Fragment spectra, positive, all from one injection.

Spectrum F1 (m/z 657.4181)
S, above 25% of base peak: 342.2032 [C16H28N3O5+]; 243.1340 [C11H19N2O4+]; 86.0965 [C5H12N+]. M, 5-25%: 229.1188; 227.1757 [C12H23N2O2+]; 215.1381; 213.1598 [C11H21N2O2+]; 203.1395 [C9H19N2O3+]; 199.1812 [C11H23N2O+]; 185.1650 [C10H21N2O+]; 72.0808 [C4H10N+]; 70.0652 [C4H8N+]. W, below 5%: 427.2928; 356.2183; 176.8626; 129.1023; 84.0808 [C5H10N+]; 62.0602 [C2H8NO+].
Ion formula probably C31H57N6O9+. RT = 353 s

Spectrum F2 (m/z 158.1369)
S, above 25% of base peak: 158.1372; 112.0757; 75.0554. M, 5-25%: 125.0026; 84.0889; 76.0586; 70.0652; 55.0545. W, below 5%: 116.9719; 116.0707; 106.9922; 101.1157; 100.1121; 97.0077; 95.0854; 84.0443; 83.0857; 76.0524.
Tentatively 1-cyclohexyl-3-methylurea, CNC(=O)NC1CCCCC1 (C8H16N2O, [M+H]+). What was isolated is the M+1 isotope of that ion. RT = 316 s

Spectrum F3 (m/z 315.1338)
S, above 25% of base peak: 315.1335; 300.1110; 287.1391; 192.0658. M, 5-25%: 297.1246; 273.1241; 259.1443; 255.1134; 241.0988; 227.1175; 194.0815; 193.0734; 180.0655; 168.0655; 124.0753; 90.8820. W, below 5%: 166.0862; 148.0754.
Reads as metal adduct ion. RT = 310 s

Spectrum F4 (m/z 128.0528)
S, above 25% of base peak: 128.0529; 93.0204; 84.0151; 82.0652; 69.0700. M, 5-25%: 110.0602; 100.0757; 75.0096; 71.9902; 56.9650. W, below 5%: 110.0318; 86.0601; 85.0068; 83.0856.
Composition C6H10NS+; not identified further. May be an in-source fragment. RT = 370 s

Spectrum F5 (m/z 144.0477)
S, above 25% of base peak: 144.0480 [C6H10NOS+ (precursor)]; 98.0603 [C5H8NO+ loss of CH2S]; 96.0445 [C5H6NO+ loss of CH4S]; 88.0232; 84.9597; 79.0179 [C5H3O+ loss of CH7NS]; 69.0336 [C4H5O+ loss of C2H5NS]. M, 5-25%: 116.0531 [C5H10NS+ loss of CO]; 102.9703; 102.0548; 98.0968; 84.0443 [C4H6NO+ loss of C2H4S]; 80.0158 [CH6NOS+ loss of C5H4]; 70.0128; 68.0495 [C4H6N+ loss of C2H4OS]. W, below 5%: 85.0285; 56.9650; 55.0543.
Composition C6H10NOS+; not identified further. RT = 313 s

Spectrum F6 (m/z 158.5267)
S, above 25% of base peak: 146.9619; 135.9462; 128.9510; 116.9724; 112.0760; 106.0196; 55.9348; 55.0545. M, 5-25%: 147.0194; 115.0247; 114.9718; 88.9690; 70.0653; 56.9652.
Reads as inorganic or metal-containing ion. RT = 313 s

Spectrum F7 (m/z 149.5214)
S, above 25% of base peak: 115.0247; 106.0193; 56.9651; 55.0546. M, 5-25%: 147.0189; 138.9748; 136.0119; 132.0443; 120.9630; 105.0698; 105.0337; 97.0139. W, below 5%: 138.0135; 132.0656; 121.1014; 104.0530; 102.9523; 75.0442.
Unassigned. RT = 315 s

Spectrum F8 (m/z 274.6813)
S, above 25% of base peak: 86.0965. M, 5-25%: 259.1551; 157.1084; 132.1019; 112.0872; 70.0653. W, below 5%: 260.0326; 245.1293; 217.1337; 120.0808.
Fragments with one fitting formula: 70.0653 C4H8N+. RT = 300 s

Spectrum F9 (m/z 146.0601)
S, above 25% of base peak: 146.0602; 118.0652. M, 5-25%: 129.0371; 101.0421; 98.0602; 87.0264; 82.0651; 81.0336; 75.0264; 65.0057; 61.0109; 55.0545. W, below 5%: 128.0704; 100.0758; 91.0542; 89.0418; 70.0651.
Composition C9H8NO+; not identified further. RT = 354 s

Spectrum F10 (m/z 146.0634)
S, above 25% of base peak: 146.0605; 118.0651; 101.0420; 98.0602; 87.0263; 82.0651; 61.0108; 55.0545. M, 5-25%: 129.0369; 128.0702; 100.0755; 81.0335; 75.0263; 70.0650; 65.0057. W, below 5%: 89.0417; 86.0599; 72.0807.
Losses from the precursor: NH3 to 129.0369, CH3NO to 101.0420, CH4S to 98.0602. Fragments with one fitting formula: 100.0755 C5H10NO+, 98.0602 C5H8NO+, 82.0651 C5H8N+, 70.0650 C4H8N+, 55.0545 C4H7+. RT = 356 s

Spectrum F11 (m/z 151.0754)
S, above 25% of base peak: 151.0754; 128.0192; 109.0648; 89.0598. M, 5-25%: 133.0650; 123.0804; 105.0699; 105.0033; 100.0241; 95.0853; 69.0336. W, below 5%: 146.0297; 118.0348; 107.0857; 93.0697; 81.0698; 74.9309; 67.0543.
Composition C9H11O2+; not identified further. RT = 275 s

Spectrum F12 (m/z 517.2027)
S, above 25% of base peak: 130.0652 [C9H8N+]. M, 5-25%: 307.1050 [C15H17NO6+•]; 174.0551 [C10H8NO2+]; 160.0758 [C10H10NO+]; 146.0600 [C9H8NO+]; 85.0284 [C4H5O2+]. W, below 5%: 338.1234; 306.0974; 292.1179 [C15H18NO5+]; 274.1074; 260.0918; 242.0809; 204.0657; 176.0707; 158.0602; 132.0445; 127.0390; 97.0284.
[M+NH4]+ of C22H29NO12; a weak lead is O=C(O)Cc1cn(C2OC(CO)C(O)C(O)C2OC2OC(CO)C(O)C(O)C2O)c2ccccc12 or something close to it. RT = 314 s

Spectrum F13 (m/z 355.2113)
S, above 25% of base peak: 217.1595 [C15H21O+]; 199.1484; 165.0912 [C10H13O2+]; 153.0911 [C9H13O2+]; 147.0805 [C10H11O+]; 143.0704 [C7H11O3+]; 137.0962 [C9H13O+]; 125.0963 [C8H13O+]; 125.0598 [C7H9O2+]; 123.0805 [C8H11O+]; 119.0856 [C9H11+]; 109.0649 [C7H9O+]; 107.0855 [C8H11+]; 97.0649 [C6H9O+]; 95.0856 [C7H11+]; 93.0702 [C7H9+]; 81.0699 [C6H9+]; 69.0700 [C5H9+].
Tentatively the lipid MG 16:4;O2 (C19H30O6, [M+H]+). RT = 376 s

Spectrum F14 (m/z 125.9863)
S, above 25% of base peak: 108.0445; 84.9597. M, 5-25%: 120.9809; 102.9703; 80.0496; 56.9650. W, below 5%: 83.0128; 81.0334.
Likely calcium adduct ion: CaC3H4NO2+. RT = 296 s

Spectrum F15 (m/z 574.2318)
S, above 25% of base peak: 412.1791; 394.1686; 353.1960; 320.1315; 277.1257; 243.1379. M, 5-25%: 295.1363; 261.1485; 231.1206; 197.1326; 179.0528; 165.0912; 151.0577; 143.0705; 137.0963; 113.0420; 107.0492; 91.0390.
Losses from the precursor: C6H10O5 to 412.1791, C6H12O6 to 394.1686. Formula candidates: C26H40NO11S+, score 0.79. Assuming C26H40NO11S+: peaks explained: 412.1791 C20H30NO6S+, 394.1686 C20H28NO5S+, 353.1960 C19H29O6+, 320.1315 C17H22NO3S+, 295.1363 C16H23O3S+, 277.1257 C16H21O2S+, 261.1485 C16H21O3+, 243.1379 C16H19O2+, 231.1206 C15H19S+, 197.1326 C15H17+, 179.0528 C10H11OS+, 165.0912 C10H13O2+, 151.0577 C9H11S+, 143.0705 C7H11O3+, 137.0963 C9H13O+, 113.0420 C6H9S+, 107.0492 C7H7O+, 91.0390 C3H7O3+. RT = 366 s

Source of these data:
Species: Arabidopsis thaliana
Mass spectrometer: Q Exactive
Study design: Kava (Piper methysticum) styrylpyrone synthases SPS1 and SPS2 and chalcone synthase CHS were expressed in the Arabidopsis thaliana tt4-2 mutant background. Metabolite profiles of independent transgenic lines are compared with the tt4-2 mutant and wild-type Columbia.
Genotype: tt4-2 mutant expressing kava SPS2
Dataset: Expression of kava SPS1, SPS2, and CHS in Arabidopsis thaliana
